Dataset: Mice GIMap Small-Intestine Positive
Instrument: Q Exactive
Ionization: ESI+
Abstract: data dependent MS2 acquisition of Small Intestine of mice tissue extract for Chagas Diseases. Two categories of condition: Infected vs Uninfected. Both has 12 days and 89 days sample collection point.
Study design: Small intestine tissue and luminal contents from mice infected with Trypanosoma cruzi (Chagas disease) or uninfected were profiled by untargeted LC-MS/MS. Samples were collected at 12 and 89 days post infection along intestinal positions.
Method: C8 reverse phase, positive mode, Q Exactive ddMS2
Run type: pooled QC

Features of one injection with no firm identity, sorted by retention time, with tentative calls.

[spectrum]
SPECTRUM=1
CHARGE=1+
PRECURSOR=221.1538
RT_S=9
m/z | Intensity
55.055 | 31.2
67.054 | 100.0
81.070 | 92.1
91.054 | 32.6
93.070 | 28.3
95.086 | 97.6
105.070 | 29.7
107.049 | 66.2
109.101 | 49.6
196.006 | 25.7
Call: Ranked ion formulas (unconfirmed): C14H21O2+ 0.88. Under C14H21O2+: fragment formulas: 109.101 C8H13+, 107.049 C7H7O+, 105.070 C8H9+, 95.086 C7H11+, 93.070 C7H9+, 91.054 C7H7+, 81.070 C6H9+, 67.054 C5H7+, 55.055 C4H7+.

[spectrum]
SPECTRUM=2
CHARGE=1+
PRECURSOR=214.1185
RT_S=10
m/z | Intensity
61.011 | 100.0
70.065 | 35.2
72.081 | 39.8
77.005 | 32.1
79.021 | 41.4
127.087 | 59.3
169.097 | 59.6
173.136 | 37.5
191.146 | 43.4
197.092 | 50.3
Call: Composition C9H16N3O3+; not identified further. This scan alone may not settle the call.
Assigned peaks: 70.065: C4H8N+ | 72.081: C4H10N+ | 127.087: C6H11N2O+ loss of C3H5NO2 | 169.097: C8H13N2O2+ loss of CH3NO | 197.092: C9H13N2O3+ loss of NH3

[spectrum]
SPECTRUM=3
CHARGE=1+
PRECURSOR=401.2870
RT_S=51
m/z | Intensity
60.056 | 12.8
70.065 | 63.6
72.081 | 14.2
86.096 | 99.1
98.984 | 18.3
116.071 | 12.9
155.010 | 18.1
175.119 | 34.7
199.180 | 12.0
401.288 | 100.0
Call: Tentatively Ile-Arg-Leu, CCC(C)C(N)C(=O)NC(CCCN=C(N)N)C(=O)NC(CC(C)C)C(=O)O or a related isomer (C18H36N6O4, [M+H]+). Class: Polypeptides.
Assigned peaks: 70.065: C4H8N+ | 72.081: C4H10N+ | 86.096: C5H12N+ | 116.071: C5H10NO2+ | 175.119: C6H15N4O2+ | 199.180: C11H23N2O+ | 401.288: precursor

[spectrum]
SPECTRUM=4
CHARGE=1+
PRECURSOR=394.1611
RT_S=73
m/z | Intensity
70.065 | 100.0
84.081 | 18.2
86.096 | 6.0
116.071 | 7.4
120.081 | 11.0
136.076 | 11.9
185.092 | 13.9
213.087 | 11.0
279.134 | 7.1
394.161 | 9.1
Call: Tentatively Asp-Pro-Tyr, NC(CC(=O)O)C(=O)N1CCCC1C(=O)NC(Cc1ccc(O)cc1)C(=O)O or a related isomer (C18H23N3O7, [M+H]+).
Candidates for C18H23N3O7 [M+H]+, with the chance of each: Asp-Pro-Tyr, NC(CC(=O)O)C(=O)N1CCCC1C(=O)NC(Cc1ccc(O)cc1)C(=O)O, p=0.38 | Asp-Tyr-Pro, NC(CC(=O)O)C(=O)NC(Cc1ccc(O)cc1)C(=O)N1CCCC1C(=O)O, p=0.03 | other, p=0.59
Assigned peaks: 70.065: C4H8N+ | 84.081: C5H10N+ | 86.096: C5H12N+ | 116.071: C5H10NO2+ | 120.081: C8H10N+ | 136.076: C8H10NO+ | 185.092: C8H13N2O3+ | 213.087: C9H13N2O4+ | 279.134: C14H19N2O4+ | 394.161: precursor

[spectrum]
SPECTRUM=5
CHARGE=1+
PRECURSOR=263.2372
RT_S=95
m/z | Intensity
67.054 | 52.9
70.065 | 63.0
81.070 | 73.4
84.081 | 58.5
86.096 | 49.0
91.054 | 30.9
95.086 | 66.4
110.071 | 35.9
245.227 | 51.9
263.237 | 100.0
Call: Mass differences fit H2O to 245.227. Small ions: 95.086 C7H11+, 91.054 C7H7+, 81.070 C6H9+, 67.054 C5H7+. Commonly read as 91.054 (benzyl or tropylium), though other structures fit.

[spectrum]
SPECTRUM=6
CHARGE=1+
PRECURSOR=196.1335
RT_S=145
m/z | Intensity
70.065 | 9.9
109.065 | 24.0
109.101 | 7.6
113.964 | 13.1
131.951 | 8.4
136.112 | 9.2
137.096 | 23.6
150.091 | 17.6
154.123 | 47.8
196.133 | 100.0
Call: Composition C11H18NO2+; not identified further. This scan alone may not settle the call.
Assigned peaks: 70.065: C4H8N+ | 109.065: C7H9O+ loss of C4H9NO | 109.101: C8H13+ loss of C3H5NO2 | 136.112: C9H14N+ loss of C2H4O2 | 137.096: C9H13O+ loss of C2H5NO | 150.091: C9H12NO+ loss of C2H6O | 154.123: C9H16NO+ loss of C2H2O | 196.133: precursor

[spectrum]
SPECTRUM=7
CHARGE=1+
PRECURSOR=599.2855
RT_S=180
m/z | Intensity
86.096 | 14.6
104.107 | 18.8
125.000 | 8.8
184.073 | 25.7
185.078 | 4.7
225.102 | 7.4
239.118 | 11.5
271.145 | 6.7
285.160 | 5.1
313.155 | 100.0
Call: Tentatively C=CC1=C(C)C(=Cc2[nH]c(Cc3[nH]c(C=C4NC(=O)C(C=C)=C4C)c(C)c3CCC(=O)OC)c(CCC(=O)O)c2C)NC1=O or a related isomer (C34H38N4O6, [M+H]+). Class: Tetrapyrroles and derivatives. This scan alone may not settle the call.
Candidates for C34H38N4O6 [M+H]+, with the chance of each: C=CC1=C(C)C(=Cc2[nH]c(Cc3[nH]c(C=C4NC(=O)C(C)=C4C=C)c(C)c3CCC(=O)O)c(CCC(=O)OC)c2C)NC1=O, p=0.09 | C=CC1=C(C)C(=O)NC1=Cc1[nH]c(C(C)c2[nH]c(C=C3NC(=O)C(C)=C3C=C)c(C)c2CCC(=O)O)c(CCC(=O)O)c1C, p=0.06 | C=CC1=C(C)C(=Cc2[nH]c(Cc3[nH]c(C=C4NC(=O)C(C)=C4C=C)c(C)c3CCC(=O)OC)c(CCC(=O)O)c2C)NC1=O, p=0.06 | C=CC1=C(C)C(=Cc2[nH]c(Cc3[nH]c(C=C4NC(=O)C(C=C)=C4C)c(C)c3CCC(=O)OC)c(CCC(=O)O)c2C)NC1=O, p=0.05 | C=CC1=C(C)C(=O)NC1=Cc1[nH]c(Cc2[nH]c(C=C3NC(=O)C(C)=C3C=C)c(C)c2CCC(=O)OC)c(CCC(=O)O)c1C, p=0.03 | other, p=0.71
Assigned peaks: 86.096: C5H12N+ | 104.107: C5H14NO+ | 225.102: C14H13N2O+ | 239.118: C15H15N2O+ | 271.145: C16H19N2O2+ | 285.160: C17H21N2O2+ | 313.155: C18H21N2O3+

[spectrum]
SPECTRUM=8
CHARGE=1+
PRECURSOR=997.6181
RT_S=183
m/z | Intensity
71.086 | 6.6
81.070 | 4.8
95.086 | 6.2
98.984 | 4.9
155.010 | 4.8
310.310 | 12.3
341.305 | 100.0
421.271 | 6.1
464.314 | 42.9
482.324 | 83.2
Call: Small ions: 95.086 C7H11+, 71.086 C5H11+.
